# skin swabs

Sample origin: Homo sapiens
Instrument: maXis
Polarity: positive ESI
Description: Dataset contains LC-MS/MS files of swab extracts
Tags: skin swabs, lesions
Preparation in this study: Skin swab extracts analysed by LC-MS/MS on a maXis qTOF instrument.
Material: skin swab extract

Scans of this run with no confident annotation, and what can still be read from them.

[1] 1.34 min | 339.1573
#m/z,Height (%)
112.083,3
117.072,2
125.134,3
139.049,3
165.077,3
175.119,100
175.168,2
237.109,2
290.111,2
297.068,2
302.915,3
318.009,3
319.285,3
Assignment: Formula candidates: C13H27N2O6S+ 0.10. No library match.

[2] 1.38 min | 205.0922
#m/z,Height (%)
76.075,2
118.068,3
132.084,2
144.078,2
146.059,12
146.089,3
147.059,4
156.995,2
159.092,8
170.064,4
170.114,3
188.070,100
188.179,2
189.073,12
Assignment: Formula candidates: C9H12F3N2+ 0.20. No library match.

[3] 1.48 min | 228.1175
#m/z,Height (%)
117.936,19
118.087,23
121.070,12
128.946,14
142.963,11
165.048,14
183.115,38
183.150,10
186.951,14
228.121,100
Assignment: Tentative composition C9H19NNaO4+. Another ion of the same compound would help confirm this.

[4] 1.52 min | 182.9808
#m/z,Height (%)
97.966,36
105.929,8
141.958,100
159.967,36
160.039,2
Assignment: Likely inorganic or metal-containing ion.

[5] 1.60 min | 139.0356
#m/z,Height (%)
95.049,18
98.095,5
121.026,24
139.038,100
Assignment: Tentative composition C5H8NaO3+.
Peaks: 121.026: C5H6NaO2+ | 139.038: C5H8NaO3+ precursor
Possible structures for C5H8O3 [M+Na]+ (probability): Levulinic acid, CC(=O)CCC(=O)O, p=0.41 | not listed, p=0.59

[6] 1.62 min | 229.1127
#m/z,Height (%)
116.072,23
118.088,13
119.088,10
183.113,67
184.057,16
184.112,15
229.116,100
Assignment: No confident formula. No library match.

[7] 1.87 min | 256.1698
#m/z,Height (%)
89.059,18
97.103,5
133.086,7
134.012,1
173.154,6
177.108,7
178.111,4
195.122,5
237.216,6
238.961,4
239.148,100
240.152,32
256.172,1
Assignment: Formula candidates: C14H26NOS+ 0.17. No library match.

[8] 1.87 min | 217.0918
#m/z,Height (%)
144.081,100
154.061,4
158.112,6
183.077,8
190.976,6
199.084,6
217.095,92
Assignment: Tentative composition C10H14N2NaO2+. A better scan would help confirm this.
Peaks: 144.081: C10H10N+ | 154.061: C9H9NNa+ | 199.084: C10H12N2NaO+ | 217.095: C10H14N2NaO2+ precursor

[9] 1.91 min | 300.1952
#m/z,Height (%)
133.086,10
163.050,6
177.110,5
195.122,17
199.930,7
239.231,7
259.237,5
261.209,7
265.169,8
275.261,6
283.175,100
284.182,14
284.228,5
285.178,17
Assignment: Tentative composition C19H26NO2+. Some main peaks are unassigned, so the spectrum may be mixed.

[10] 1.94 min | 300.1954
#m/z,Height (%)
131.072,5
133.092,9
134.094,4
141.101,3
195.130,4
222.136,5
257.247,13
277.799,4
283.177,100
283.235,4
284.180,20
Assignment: Tentative composition C19H26NO2+. A better scan would help confirm this. Some main peaks are unassigned, so the spectrum may be mixed.

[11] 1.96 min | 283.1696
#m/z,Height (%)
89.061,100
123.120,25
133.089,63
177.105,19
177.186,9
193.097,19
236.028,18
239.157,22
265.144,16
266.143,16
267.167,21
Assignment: Tentative composition C19H23O2+. Another ion of the same compound would help confirm this.

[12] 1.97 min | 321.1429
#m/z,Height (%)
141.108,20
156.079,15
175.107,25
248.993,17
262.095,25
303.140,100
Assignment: Tentative composition C19H22NaO3+. Another ion of the same compound would help confirm this.

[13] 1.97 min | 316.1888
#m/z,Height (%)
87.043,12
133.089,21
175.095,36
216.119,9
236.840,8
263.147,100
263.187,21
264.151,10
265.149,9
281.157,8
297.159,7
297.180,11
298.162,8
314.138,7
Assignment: Tentative composition C19H26NO3+. A better scan would help confirm this. Some main peaks are unassigned, so the spectrum may be mixed.

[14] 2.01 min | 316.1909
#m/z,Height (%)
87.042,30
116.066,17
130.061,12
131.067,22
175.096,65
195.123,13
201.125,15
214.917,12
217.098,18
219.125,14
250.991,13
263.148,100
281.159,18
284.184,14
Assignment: Tentative composition C19H26NO3+. A better scan would help confirm this. Some main peaks are unassigned, so the spectrum may be mixed.

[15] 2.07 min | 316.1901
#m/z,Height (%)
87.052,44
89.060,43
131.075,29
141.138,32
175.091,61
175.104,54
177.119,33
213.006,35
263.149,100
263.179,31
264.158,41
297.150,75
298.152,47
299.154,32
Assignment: Low-mass fragments fit 141.138 C8H17N2+, 89.060 C4H9O2+. Possible markers: 89.060 (polyethylene glycol unit). No confident formula. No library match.

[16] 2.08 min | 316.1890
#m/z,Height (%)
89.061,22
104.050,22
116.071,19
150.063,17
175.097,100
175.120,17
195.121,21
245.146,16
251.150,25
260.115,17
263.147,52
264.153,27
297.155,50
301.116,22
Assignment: Tentative composition C12H28NO8+. The selected precursor is its M+2 isotope peak.

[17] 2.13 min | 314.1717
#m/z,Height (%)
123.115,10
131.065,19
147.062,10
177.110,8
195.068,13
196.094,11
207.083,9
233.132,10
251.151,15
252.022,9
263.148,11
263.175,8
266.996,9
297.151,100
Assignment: Tentative composition C19H24NO3+. A better scan would help confirm this.
Peaks: 123.115: C9H15+ | 233.132: C18H17+ | 297.151: C19H21O3+

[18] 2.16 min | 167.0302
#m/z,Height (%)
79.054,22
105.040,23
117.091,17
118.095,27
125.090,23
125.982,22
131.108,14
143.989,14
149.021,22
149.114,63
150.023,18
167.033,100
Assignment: Precursor loses H2O to 149.021. No confident formula. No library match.

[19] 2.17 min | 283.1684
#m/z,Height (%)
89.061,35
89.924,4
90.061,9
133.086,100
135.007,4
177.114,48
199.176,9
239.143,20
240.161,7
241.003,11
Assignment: Low-mass fragments fit 89.061 C4H9O2+. Possible markers: 89.061 (polyethylene glycol unit). Formula candidates: C12H28O5P+ 0.17. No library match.

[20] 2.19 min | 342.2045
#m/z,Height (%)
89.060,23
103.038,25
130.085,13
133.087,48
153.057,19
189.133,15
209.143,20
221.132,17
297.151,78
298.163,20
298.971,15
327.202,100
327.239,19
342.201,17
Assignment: Low-mass fragments fit 103.038 C4H7O3+, 89.060 C4H9O2+. Possible markers: 89.060 (polyethylene glycol unit). No confident formula. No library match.

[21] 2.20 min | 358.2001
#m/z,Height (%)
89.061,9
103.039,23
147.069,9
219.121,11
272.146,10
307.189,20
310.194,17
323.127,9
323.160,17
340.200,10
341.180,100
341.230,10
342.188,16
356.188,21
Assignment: Tentative composition C21H28NO4+. Some main peaks are unassigned, so the spectrum may be mixed.

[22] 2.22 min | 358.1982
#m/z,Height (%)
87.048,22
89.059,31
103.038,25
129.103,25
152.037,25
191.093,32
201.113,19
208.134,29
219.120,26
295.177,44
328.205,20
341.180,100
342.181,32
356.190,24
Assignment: Tentative composition C21H28NO4+. A better scan would help confirm this.

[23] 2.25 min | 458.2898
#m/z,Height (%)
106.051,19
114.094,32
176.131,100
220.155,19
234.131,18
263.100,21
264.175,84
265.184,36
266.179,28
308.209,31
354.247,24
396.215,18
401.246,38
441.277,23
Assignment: Tentative composition C20H44NO10+. A better scan would help confirm this.

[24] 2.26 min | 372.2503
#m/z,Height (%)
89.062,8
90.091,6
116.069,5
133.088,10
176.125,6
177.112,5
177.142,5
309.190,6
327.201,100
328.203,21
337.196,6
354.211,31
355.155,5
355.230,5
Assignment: Low-mass fragments fit 116.069 C5H10NO2+, 90.091 C4H12NO+. No confident formula. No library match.

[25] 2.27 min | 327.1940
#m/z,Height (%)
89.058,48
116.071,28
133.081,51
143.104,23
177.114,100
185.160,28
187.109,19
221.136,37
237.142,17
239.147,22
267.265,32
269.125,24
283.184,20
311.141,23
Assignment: Low-mass fragments fit 116.071 C5H10NO2+, 89.058 C4H9O2+. Possible markers: 89.058 (polyethylene glycol unit). No confident formula. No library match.

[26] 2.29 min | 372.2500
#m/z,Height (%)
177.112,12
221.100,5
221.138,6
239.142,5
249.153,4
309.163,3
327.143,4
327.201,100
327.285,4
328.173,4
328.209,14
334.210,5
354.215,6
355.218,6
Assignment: Formula candidates: C18H34N3O5+ 0.08. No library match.

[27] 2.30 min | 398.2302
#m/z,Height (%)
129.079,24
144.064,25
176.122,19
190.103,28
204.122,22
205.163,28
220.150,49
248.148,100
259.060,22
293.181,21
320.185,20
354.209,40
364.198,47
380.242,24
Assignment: Precursor loses C6H6 to 320.185. No confident formula. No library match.

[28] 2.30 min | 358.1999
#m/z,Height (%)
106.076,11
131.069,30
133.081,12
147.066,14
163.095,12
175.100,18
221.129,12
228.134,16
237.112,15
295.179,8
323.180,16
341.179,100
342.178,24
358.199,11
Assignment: Tentative composition C21H28NO4+. A better scan would help confirm this.

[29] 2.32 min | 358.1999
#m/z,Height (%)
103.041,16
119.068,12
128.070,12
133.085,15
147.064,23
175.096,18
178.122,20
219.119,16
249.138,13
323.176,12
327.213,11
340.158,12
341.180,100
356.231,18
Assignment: Tentative composition C21H28NO4+. A better scan would help confirm this. Some main peaks are unassigned, so the spectrum may be mixed.
